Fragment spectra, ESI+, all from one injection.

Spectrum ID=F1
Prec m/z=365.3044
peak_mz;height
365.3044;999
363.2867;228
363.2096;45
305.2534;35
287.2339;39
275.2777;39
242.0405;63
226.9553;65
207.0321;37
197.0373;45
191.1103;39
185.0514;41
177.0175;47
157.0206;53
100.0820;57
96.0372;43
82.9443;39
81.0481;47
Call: Tentative composition C23H41O3+. A better scan would help confirm this. RT 7.5 min.

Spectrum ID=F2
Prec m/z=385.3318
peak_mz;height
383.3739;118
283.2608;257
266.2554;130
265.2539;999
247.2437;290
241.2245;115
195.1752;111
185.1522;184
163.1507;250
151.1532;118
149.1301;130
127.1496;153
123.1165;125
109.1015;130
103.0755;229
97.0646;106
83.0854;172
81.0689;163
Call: Tentatively the lipid MG 20:1 (C23H44O4, [M+H]+). Estimated probability 0.58. RT 7.9 min.
Peak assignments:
  m/z 265.2539 C18H33O+
  m/z 195.1752 C13H23O+
  m/z 127.1496 C9H19+
  m/z 123.1165 C9H15+
  m/z 109.1015 C8H13+
  m/z 103.0755 C5H11O2+
  m/z 97.0646 C6H9O+
  m/z 83.0854 C6H11+
  m/z 81.0689 C6H9+

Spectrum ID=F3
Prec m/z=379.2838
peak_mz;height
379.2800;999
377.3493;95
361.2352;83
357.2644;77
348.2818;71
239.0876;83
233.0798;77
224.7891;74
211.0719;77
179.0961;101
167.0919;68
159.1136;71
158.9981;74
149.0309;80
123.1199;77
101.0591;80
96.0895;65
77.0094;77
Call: Tentative composition C21H40NaO4+. A better scan would help confirm this. RT 7.4 min.

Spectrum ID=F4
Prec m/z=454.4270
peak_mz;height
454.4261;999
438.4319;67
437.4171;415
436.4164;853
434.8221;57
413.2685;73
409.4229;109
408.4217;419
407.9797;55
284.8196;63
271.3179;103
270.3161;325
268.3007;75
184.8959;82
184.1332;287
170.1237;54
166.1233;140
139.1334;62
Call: Ion formula C28H56NO3+; adduct and structure open. A better scan would help confirm this. Estimated probability 0.96. RT 8.2 min.
Peak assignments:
  m/z 454.4261 precursor
  m/z 436.4164 C28H54NO2+ (H2O lost)
  m/z 408.4217 C27H54NO+ (CH2O2 lost)
  m/z 270.3161 C18H40N+
  m/z 268.3007 C18H38N+
  m/z 184.1332 C10H18NO2+
  m/z 166.1233 C10H16NO+
Structure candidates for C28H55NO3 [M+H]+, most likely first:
  10-(octadecylamino)-10-oxodecanoic acid, CCCCCCCCCCCCCCCCCCNC(=O)CCCCCCCCC(=O)O 19%
  other 81%

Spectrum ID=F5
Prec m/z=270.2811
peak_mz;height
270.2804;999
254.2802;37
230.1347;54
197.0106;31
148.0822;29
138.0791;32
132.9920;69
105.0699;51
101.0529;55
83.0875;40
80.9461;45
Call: Tentative composition C17H36NO+. A better scan would help confirm this. RT 8.1 min.

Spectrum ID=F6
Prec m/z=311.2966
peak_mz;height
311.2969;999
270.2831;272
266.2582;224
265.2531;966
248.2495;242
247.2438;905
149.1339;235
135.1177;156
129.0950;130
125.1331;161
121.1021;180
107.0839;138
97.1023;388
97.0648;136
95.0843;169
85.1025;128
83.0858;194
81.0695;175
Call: Tentative composition C20H39O2+. A better scan would help confirm this. Estimated probability 0.70. RT 7.5 min.
Peak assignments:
  m/z 311.2969 precursor
  m/z 265.2531 C18H33O+ (C2H6O lost)
  m/z 247.2438 C18H31+ (C2H8O2 lost)
  m/z 149.1339 C11H17+
  m/z 135.1177 C10H15+
  m/z 125.1331 C9H17+
  m/z 121.1021 C9H13+
  m/z 97.1023 C7H13+
  m/z 97.0648 C6H9O+
  m/z 85.1025 C6H13+
  m/z 83.0858 C6H11+
  m/z 81.0695 C6H9+

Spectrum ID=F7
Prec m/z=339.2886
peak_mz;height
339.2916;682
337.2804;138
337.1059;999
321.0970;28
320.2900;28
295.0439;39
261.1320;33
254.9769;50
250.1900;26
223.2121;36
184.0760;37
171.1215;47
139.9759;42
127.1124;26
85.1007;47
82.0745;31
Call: Tentative composition C21H39O3+. A better scan would help confirm this. Much of the strong signal is not assigned to this ion. RT 7.4 min.

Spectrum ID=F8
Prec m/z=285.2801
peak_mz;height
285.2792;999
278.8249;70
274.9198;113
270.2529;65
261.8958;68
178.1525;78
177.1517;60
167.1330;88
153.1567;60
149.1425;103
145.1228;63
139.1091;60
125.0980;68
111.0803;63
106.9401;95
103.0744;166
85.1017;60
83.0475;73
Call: Tentative composition C18H37O2+. RT 8.0 min.

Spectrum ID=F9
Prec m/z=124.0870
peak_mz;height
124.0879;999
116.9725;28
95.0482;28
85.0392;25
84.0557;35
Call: Likely formula C6H9N3 ([M+H]+, ion C6H10N3+). Estimated probability 0.90. RT 8.1 min.
Peak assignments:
  m/z 124.0879 precursor
  m/z 84.0557 C3H6N3+ (C3H4 lost)

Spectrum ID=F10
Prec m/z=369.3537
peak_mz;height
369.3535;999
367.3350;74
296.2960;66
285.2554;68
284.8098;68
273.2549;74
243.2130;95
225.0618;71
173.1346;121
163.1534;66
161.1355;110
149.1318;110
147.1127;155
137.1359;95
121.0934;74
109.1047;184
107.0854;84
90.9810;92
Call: Ion formula C27H45+; adduct and structure open. A better scan would help confirm this. RT 7.8 min.

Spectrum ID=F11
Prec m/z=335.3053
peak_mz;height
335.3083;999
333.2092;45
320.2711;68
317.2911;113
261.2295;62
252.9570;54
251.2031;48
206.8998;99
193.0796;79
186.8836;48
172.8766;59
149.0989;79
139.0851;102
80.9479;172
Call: Tentative composition C21H39N2O+. A better scan would help confirm this. RT 7.8 min.

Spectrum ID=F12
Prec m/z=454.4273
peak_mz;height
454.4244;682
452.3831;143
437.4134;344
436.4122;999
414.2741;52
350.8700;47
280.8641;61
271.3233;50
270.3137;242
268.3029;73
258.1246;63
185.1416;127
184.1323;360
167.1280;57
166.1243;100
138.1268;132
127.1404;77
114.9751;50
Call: Ion formula C28H56NO3+; adduct and structure open. A better scan would help confirm this. RT 8.3 min.

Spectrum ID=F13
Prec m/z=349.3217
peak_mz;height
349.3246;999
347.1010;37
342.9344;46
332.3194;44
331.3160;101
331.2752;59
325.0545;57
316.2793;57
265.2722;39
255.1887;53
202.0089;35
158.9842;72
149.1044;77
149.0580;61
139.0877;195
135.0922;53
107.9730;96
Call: Tentative composition C22H41N2O+. A better scan would help confirm this. RT 8.1 min.

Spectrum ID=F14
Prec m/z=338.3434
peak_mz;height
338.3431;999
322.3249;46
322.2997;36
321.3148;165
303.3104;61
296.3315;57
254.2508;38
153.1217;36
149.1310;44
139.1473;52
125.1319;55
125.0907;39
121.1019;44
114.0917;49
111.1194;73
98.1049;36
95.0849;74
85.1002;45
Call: Probably FA 22:1 amide, C22H43NO, as [M+H]+. RT 8.3 min.

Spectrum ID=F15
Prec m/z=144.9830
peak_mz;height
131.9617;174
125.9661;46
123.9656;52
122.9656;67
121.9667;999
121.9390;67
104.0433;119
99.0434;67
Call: Likely inorganic or metal-containing ion. Estimated probability 0.80. RT 8.2 min.

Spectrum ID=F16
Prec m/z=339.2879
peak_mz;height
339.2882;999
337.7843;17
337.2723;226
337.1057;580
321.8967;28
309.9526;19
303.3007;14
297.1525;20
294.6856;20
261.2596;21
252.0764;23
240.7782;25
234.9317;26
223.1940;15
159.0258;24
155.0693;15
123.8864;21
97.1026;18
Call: Tentative composition C21H39O3+. A better scan would help confirm this. RT 7.4 min.

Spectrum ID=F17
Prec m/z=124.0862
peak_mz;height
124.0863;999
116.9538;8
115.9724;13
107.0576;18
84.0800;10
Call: Ion formula C6H10N3+; adduct and structure open. A better scan would help confirm this. RT 8.4 min.

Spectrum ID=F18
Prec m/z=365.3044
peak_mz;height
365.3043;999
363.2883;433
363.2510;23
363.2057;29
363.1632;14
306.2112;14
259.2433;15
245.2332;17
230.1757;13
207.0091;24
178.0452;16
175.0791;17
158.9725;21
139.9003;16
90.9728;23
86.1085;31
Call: Tentative composition C23H41O3+. A better scan would help confirm this. RT 7.5 min.

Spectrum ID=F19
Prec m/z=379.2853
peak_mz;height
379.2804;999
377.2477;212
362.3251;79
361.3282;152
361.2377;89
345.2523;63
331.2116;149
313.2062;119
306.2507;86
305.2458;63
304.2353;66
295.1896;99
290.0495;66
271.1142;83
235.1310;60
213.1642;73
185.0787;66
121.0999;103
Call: Tentative composition C21H40NaO4+. A better scan would help confirm this. RT 7.4 min.

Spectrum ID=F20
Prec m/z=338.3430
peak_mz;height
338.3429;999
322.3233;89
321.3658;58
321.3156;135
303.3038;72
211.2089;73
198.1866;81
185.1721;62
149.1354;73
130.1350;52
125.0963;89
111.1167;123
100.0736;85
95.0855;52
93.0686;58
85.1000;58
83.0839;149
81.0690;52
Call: Tentative composition C22H44NO+. RT 8.3 min.

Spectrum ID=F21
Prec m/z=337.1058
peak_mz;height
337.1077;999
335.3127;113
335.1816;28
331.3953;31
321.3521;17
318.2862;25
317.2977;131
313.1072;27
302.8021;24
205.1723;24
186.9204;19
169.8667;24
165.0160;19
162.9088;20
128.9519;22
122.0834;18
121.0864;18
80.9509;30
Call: Tentative composition C18H18NaO5+. A better scan would help confirm this. RT 8.0 min.

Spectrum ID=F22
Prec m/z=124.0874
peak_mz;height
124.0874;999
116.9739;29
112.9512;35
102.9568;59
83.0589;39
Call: Tentative composition C6H10N3+. A better scan would help confirm this. RT 7.7 min.

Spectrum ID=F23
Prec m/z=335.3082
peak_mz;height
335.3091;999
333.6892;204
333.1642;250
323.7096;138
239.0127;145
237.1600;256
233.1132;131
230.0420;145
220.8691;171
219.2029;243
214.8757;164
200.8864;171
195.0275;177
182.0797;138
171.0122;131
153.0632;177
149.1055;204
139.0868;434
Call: Tentative composition C21H39N2O+. A better scan would help confirm this. Much of the strong signal is not assigned to this ion. RT 7.8 min.

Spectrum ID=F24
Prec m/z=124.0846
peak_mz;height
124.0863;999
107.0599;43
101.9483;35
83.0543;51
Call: Tentative composition C4H11N3Na+. A better scan would help confirm this. RT 7.8 min.

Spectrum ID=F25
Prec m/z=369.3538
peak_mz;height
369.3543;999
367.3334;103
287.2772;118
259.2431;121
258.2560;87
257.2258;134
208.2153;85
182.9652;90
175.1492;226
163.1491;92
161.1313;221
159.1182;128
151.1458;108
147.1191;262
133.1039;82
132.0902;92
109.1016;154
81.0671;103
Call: Tentative composition C27H45+. RT 7.8 min.

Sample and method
Sample origin: Homo sapiens
MS platform: impact
Clinical group: healthy
Time: day 18
Extract: ethanol-water (9:1)
Method: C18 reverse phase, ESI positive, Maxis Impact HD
Material: feces
Study: Malawi Legume Study
